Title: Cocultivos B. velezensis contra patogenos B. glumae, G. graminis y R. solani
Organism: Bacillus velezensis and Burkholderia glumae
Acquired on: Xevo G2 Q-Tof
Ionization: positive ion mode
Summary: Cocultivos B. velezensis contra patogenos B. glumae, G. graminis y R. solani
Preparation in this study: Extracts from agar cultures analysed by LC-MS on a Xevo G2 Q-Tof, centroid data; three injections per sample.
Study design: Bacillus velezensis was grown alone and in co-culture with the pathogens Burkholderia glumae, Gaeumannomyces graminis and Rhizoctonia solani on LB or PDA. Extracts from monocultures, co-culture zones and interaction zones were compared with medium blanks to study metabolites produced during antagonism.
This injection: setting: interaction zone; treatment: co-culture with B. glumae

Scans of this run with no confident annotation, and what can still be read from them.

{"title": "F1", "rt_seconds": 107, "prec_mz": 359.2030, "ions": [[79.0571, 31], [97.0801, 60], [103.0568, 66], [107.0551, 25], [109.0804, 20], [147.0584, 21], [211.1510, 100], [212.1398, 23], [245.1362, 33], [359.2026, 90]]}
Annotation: Unknown.

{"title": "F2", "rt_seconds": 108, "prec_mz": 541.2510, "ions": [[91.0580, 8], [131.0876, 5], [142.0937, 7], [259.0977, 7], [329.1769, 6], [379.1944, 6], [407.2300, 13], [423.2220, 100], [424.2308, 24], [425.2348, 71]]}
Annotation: Tentative formulas, best first: C27H41O9S+ 0.23.

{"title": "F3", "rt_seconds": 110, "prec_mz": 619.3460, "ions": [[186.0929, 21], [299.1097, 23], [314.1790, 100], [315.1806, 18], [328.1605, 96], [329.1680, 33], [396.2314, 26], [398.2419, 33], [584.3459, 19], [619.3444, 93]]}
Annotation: Tentative formulas, best first: C33H51N2O7S+ 0.19.

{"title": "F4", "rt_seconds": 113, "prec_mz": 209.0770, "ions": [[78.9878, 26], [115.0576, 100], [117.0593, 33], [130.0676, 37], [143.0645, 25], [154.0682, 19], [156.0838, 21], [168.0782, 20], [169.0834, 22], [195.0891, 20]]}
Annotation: No annotation.

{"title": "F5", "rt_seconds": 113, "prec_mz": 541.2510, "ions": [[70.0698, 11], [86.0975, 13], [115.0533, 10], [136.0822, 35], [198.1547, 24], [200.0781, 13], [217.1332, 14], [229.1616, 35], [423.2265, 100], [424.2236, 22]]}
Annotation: By mass alone: 86.0975 C5H12N+.

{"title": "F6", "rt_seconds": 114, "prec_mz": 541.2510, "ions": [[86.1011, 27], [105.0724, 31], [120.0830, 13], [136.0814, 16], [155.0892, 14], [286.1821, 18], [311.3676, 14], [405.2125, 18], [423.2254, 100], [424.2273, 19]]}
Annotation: Not annotated.

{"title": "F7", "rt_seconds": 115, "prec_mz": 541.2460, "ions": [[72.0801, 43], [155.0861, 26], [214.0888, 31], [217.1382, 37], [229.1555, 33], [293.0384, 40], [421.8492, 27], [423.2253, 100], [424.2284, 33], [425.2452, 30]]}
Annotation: Mass differences fit C12H20O10 to 217.1382. By mass alone: 155.0861 C12H11+.

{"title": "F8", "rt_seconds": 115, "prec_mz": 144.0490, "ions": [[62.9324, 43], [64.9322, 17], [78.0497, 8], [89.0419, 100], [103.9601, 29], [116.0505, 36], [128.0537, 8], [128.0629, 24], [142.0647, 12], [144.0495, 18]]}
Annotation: Tentative composition C6H10NOS+.

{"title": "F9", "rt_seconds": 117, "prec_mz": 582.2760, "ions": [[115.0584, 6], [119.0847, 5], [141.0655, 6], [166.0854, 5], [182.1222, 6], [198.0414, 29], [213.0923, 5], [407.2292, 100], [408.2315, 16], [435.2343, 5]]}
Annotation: Tentative composition C33H36N5O5+.

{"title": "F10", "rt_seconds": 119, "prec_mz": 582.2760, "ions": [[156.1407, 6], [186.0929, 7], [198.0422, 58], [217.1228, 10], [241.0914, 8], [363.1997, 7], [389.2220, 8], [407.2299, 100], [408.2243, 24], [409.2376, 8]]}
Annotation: Tentative composition C33H36N5O5+. This scan alone may not settle the call.

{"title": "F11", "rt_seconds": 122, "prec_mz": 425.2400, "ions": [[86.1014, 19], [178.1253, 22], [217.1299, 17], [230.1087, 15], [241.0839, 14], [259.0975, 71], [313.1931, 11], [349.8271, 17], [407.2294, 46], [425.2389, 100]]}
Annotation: Mass differences fit H2O to 407.2294.

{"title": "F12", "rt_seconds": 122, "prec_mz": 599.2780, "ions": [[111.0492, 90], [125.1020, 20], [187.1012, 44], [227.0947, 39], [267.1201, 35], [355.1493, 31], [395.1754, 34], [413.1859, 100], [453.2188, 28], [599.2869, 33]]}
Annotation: Mass differences fit C6H10O4 to 453.2188.

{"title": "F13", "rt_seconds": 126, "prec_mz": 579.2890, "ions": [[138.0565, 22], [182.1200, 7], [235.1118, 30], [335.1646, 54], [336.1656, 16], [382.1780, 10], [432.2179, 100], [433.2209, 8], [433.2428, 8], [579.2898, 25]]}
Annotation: By mass alone: 138.0565 C7H8NO2+.

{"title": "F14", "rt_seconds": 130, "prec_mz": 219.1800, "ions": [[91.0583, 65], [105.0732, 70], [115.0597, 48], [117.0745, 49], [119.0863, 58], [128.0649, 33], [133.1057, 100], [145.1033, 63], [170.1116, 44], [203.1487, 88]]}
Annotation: No annotation.

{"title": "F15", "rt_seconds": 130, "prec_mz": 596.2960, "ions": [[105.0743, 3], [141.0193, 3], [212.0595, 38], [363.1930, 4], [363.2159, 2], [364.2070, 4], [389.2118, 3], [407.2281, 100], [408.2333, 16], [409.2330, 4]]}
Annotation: Tentative formulas, best first: C34H41F3N3OS+ 0.28.

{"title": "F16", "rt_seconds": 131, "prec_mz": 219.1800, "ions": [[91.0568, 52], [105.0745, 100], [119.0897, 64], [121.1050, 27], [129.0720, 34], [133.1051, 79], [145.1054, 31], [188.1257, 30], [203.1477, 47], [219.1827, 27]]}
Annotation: Tentative formulas, best first: C12H27OS+ 0.09.

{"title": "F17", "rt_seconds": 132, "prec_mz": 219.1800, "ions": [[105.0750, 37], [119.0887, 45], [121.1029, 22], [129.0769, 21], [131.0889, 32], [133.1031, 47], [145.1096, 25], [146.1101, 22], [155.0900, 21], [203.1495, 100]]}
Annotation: By mass alone: 145.1096 C5H13N4O+.

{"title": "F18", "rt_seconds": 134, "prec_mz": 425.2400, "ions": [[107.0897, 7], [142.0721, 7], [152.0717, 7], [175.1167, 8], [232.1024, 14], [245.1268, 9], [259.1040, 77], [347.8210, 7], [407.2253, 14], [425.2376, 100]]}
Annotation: By mass alone: 152.0717 C8H10NO2+.

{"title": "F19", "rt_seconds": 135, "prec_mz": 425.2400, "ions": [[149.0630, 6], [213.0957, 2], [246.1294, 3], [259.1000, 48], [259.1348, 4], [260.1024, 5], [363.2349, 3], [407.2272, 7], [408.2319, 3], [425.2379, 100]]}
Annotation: Tentative formulas, best first: C24H30FN4O2+ 0.16.

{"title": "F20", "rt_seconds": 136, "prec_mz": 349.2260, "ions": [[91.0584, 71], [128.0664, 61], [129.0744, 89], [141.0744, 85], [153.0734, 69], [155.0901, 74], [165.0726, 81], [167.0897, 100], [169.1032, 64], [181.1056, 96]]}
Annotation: Not annotated.

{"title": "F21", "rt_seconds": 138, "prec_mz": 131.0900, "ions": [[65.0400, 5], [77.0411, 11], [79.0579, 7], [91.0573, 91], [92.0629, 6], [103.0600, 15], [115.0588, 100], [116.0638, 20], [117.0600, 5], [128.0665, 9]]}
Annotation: Tentative composition C7H15S+.

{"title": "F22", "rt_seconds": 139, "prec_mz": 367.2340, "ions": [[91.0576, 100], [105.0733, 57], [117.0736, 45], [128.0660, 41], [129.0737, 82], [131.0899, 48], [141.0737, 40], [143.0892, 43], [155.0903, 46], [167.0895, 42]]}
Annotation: Tentative formulas, best first: C21H35O3S+ 0.11.

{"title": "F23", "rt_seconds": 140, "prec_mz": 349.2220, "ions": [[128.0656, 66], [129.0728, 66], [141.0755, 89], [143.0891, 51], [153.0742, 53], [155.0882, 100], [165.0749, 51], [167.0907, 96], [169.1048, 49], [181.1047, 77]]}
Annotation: No confident match or formula.

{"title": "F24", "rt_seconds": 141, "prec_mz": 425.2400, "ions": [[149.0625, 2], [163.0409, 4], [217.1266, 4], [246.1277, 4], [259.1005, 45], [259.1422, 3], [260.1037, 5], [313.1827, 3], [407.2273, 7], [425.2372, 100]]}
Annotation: Tentative formulas, best first: C23H37O5S+ 0.13.

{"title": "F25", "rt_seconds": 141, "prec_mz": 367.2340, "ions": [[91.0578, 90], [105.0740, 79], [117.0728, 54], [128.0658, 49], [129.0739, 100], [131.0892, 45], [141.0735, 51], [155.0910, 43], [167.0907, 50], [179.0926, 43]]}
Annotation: No annotation.

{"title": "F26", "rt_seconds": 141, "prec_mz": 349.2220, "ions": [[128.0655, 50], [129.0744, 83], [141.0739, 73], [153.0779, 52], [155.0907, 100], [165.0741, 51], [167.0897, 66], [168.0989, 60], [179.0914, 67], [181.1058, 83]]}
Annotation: Tentative formulas, best first: C21H33O2S+ 0.18.

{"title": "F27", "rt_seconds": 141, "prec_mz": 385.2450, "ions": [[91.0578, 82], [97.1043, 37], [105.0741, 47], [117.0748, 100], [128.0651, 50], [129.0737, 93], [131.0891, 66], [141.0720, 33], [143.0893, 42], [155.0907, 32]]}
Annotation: Tentative formulas, best first: C22H33N4S+ 0.09.

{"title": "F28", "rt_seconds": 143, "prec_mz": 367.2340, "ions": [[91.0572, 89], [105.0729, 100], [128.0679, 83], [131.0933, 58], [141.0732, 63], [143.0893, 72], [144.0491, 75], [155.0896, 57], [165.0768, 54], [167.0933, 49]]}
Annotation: Not annotated.

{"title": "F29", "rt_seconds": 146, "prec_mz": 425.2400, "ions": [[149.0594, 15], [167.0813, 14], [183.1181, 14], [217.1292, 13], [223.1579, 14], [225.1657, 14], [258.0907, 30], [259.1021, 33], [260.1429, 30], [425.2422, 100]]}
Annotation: No confident match or formula.

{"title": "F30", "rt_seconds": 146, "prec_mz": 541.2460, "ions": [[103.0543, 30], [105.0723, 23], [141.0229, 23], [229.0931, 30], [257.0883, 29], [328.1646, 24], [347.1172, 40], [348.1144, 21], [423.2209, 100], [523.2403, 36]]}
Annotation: By mass alone: 103.0543 C8H7+.

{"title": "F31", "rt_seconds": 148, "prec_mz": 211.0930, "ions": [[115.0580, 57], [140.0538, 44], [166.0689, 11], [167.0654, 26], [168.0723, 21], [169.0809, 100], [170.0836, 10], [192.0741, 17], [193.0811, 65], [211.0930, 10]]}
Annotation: Mass differences fit H2O to 193.0811, C2H2O to 169.0809.

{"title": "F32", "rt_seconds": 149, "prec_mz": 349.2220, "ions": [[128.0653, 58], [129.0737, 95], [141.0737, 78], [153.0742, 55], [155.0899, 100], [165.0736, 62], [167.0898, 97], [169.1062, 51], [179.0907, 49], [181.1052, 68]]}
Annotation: Tentative formulas, best first: C21H33O2S+ 0.22.

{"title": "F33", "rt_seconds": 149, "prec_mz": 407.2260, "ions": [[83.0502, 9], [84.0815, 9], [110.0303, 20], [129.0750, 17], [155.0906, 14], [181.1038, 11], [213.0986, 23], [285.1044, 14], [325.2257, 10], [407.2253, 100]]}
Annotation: By mass alone: 84.0815 C5H10N+, 83.0502 C5H7O+. Commonly read as 84.0815 (lysine or pipecolate immonium), though other structures fit.

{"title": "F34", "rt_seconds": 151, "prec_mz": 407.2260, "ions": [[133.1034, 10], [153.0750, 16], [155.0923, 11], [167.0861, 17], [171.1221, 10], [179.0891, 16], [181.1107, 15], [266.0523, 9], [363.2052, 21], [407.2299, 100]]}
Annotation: No confident match or formula.
